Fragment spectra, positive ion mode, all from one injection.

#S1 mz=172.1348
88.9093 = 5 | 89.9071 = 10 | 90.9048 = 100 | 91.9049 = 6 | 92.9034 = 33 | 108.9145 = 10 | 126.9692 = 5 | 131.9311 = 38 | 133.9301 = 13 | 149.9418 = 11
Best ion formula, uncertain: C9H18NO2+. Some main peaks are unassigned, so the spectrum may be mixed. Observed at 13.2 min.

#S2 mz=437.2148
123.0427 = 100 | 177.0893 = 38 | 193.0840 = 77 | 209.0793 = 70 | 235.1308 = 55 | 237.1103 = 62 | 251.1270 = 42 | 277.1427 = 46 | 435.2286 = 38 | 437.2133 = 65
No formula scored well. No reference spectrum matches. Observed at 12.7 min.

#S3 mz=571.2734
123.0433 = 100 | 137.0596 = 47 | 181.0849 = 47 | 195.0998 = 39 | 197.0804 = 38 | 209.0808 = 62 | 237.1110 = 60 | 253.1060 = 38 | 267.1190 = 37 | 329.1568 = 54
Ranked ion formulas (unconfirmed): C26H44NaO12+, score 0.08. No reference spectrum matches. Observed at 12.3 min.

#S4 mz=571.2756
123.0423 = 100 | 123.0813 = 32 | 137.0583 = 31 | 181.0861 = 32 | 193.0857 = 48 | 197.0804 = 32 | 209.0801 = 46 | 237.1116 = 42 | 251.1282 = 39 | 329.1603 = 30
No formula scored well. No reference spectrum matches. Observed at 11.3 min.

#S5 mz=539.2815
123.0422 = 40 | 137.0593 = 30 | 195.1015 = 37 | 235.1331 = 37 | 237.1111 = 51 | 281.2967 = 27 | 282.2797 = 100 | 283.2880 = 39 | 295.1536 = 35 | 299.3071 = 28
No formula scored well. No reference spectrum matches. Observed at 11.4 min.

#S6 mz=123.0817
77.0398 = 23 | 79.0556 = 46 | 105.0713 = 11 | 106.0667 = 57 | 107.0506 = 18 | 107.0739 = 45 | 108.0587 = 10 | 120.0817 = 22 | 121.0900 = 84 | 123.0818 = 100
Mass differences fit H2O to 105.0713, C2H6O to 77.0398. No formula scored well. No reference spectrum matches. Observed at 13.2 min.

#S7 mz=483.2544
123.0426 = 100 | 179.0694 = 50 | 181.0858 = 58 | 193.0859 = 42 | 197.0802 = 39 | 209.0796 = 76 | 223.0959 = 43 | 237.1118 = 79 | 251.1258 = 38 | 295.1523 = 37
No formula scored well. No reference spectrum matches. Observed at 12.7 min.

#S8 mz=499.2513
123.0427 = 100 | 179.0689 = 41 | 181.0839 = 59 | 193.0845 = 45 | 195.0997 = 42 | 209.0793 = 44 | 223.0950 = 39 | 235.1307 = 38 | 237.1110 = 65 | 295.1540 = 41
Ranked ion formulas (unconfirmed): C23H40NaO10+, score 0.09. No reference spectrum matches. Observed at 12.8 min.

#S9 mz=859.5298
158.9634 = 5 | 226.9523 = 19 | 243.9440 = 4 | 283.0207 = 100 | 284.0250 = 7 | 577.5174 = 15 | 578.5245 = 9 | 603.5378 = 7 C39H71O4+ | 791.4810 = 4 | 859.5237 = 21 C43H81NaO13P+ (precursor)
Likely formula C43H81O13P ([M+Na]+, ion C43H81NaO13P+). Class: Glycerophospholipids. Confidence 0.81. Observed at 13.2 min.

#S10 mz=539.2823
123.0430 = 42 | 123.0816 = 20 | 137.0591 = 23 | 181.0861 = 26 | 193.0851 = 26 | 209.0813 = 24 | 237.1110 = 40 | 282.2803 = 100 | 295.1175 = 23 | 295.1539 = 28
No formula scored well. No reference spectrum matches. Observed at 10.4 min.

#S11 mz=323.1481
123.0823 = 24 | 137.0958 = 19 C9H13O+ | 179.0680 = 21 | 191.0686 = 25 C9H12NaO3+ | 193.0842 = 21 C9H14NaO3+ | 209.0827 = 20 | 219.1015 = 18 C13H15O3+ | 235.1314 = 43 | 265.1067 = 69 | 323.1480 = 100 C15H24NaO6+ (precursor)
Best ion formula, uncertain: C15H24NaO6+. This spectrum alone may not be enough to confirm it. Confidence 0.69. Observed at 11.7 min.

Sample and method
Source given for the study: food metagenome
Mass spectrometer: maXis
Method: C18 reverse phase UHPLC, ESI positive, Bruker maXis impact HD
Study: GFOP - Food - Beverage - Data set 1
Keywords: GFOP, Food, Beverage, FoodOmics, untargeted metabolomics
MassIVE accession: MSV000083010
